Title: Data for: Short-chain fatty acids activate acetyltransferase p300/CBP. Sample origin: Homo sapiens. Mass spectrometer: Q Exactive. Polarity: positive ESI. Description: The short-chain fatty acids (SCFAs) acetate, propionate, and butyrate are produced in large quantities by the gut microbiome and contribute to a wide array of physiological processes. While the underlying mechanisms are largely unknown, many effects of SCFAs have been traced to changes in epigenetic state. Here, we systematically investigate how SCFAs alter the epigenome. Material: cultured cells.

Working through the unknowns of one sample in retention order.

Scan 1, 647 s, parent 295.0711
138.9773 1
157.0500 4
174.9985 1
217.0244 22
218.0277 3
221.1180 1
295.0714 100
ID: [M+H]+ of C18H15PS, probably Triphenylphosphine sulfide, S=P(c1ccccc1)(c1ccccc1)c1ccccc1. Class: Benzene and substituted derivatives. Confidence 0.83.
Candidates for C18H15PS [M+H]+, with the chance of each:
Triphenylphosphine sulfide, S=P(c1ccccc1)(c1ccccc1)c1ccccc1, p=0.83
2-diphenylphosphanylbenzenethiol, Sc1ccccc1P(c1ccccc1)c1ccccc1, p=0.04
something else, p=0.13

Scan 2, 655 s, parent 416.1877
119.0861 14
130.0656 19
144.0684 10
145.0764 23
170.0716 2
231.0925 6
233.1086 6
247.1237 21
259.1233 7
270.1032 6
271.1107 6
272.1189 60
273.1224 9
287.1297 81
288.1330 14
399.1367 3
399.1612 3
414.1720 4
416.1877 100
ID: Ranked ion formulas (unconfirmed): C27H22N5+ (score 0.12, explains 79%). Fragments with one fitting formula: 145.0764 C9H9N2+, 130.0656 C9H8N+, 119.0861 C9H11+. Possible markers: 130.0656 (indole methylene).

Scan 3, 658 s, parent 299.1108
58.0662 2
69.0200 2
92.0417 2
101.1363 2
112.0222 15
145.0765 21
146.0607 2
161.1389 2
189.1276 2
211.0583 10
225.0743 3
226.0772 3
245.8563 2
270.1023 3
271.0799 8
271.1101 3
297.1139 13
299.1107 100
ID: Ion formula probably C12H20NaO7+.

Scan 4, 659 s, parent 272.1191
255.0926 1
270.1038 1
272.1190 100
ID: Ion C18H14N3+, likely [M+H]+ of C18H13N3; structure open.

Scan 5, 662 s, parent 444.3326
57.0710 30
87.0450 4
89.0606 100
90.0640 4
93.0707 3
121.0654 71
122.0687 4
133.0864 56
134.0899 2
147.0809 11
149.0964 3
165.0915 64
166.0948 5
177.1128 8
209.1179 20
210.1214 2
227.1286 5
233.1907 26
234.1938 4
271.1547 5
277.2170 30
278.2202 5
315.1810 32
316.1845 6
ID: [M+NH4]+ of C24H42O6, probably CC(C)(C)CC(C)(C)c1ccc(OCCOCCOCCOCCOCCO)cc1. Class: Benzene and substituted derivatives. Confidence 0.76.
Candidates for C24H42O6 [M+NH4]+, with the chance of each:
CC(C)(C)CC(C)(C)c1ccc(OCCOCCOCCOCCOCCO)cc1, p=0.76
something else, p=0.24

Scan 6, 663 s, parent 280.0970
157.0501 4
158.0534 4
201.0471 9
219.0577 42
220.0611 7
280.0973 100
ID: Ion formula probably C18H16OP+. What was isolated is the M+1 isotope of that ion.

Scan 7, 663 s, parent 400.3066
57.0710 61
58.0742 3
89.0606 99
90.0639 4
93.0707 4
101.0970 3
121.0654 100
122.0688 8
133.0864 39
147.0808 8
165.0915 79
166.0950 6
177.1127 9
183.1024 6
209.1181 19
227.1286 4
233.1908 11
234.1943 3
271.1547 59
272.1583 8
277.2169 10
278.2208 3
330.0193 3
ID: [M+NH4]+ of C22H38O5, probably Triton X-45(n=4), CC(C)(C)CC(C)(C)c1ccc(OCCOCCOCCOCCO)cc1. Class: Benzene and substituted derivatives. Confidence 0.79.
Candidates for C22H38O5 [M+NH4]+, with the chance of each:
Triton X-45(n=4), CC(C)(C)CC(C)(C)c1ccc(OCCOCCOCCOCCO)cc1, p=0.79
something else, p=0.21

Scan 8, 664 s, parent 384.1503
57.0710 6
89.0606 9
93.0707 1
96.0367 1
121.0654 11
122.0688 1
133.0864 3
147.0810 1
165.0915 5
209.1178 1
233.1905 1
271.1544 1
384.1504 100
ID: Fragments with one fitting formula: 133.0864 C6H13O3+, 121.0654 C8H9O+, 93.0707 C7H9+. Possible markers: 133.0864 (polyethylene glycol unit).

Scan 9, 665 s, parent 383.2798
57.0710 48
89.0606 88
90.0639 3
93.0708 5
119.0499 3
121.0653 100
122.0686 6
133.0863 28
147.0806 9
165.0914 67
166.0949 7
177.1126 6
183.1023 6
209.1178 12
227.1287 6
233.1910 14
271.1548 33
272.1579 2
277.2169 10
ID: [M+H]+ of C22H38O5, probably Triton X-45(n=4), CC(C)(C)CC(C)(C)c1ccc(OCCOCCOCCOCCO)cc1. Class: Benzene and substituted derivatives. Confidence 0.77.
Candidates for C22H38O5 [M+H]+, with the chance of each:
Triton X-45(n=4), CC(C)(C)CC(C)(C)c1ccc(OCCOCCOCCOCCO)cc1, p=0.77
something else, p=0.23

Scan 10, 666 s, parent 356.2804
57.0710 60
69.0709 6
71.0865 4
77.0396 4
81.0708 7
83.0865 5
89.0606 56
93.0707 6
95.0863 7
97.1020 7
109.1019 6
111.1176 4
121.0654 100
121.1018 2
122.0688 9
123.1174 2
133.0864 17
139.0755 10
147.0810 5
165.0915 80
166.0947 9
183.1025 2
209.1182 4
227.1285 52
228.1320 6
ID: [M+NH4]+ of C20H34O4, probably CC(C)(C)CC(C)(C)c1ccc(OCCOCCOCCO)cc1. Class: Benzene and substituted derivatives. Confidence 0.71.
Candidates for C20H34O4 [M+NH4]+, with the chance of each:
CC(C)(C)CC(C)(C)c1ccc(OCCOCCOCCO)cc1, p=0.71
something else, p=0.29

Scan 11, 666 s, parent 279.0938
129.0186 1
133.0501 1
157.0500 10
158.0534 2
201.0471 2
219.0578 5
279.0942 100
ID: Ion formula probably C18H16OP+.

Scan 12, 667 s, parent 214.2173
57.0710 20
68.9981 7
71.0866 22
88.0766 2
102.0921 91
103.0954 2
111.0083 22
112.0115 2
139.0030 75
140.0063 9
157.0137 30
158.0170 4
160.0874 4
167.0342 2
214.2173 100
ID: Ion C13H28NO+, likely [M+H]+ of C13H27NO; structure open.

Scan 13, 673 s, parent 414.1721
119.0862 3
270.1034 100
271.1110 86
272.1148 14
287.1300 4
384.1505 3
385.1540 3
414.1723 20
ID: Ranked ion formulas (unconfirmed): C24H26ClN3Na+ (score 0.11, explains 83%).

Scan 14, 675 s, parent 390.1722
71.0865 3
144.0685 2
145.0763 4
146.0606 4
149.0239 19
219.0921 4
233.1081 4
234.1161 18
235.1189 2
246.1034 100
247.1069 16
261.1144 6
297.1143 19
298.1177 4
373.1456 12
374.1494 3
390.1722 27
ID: Ion formula probably C25H20N5+. Confidence 0.66.

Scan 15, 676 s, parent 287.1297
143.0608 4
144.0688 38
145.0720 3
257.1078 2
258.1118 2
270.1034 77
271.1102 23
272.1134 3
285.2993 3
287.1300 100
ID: Ion formula probably C18H15N4+. Confidence 0.67.
Candidates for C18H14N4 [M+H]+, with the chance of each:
Nc1ccc(-c2ccc(N)c3cccnc23)c2ncccc12 (in silico), p=0.11
something else, p=0.89

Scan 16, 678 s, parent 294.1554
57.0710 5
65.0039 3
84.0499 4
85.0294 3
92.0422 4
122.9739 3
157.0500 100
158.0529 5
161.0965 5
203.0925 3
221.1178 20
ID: [M+NH4]+ of C12H20O7, probably Triethyl citrate, CCOC(=O)CC(O)(CC(=O)OCC)C(=O)OCC. Confidence 0.88.
Candidates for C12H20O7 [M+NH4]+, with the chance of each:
Triethyl citrate, CCOC(=O)CC(O)(CC(=O)OCC)C(=O)OCC, p=0.88
something else, p=0.12

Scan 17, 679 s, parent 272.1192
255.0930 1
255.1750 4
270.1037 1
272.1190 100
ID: Ion formula C18H14N3+; adduct and structure open. This scan alone may not settle the call.

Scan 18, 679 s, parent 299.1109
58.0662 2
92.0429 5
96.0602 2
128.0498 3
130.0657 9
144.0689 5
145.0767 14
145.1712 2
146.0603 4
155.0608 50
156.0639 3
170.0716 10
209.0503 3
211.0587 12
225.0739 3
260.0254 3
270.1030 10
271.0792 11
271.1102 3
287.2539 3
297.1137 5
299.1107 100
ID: Ion formula probably C12H20NaO7+.

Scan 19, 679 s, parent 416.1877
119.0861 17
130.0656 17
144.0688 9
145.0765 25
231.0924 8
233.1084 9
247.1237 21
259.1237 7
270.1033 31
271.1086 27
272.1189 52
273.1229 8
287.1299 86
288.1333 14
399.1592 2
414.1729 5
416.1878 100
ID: Fragments with one fitting formula: 145.0765 C9H9N2+, 130.0656 C9H8N+, 119.0861 C9H11+. Possible markers: 130.0656 (indole methylene).
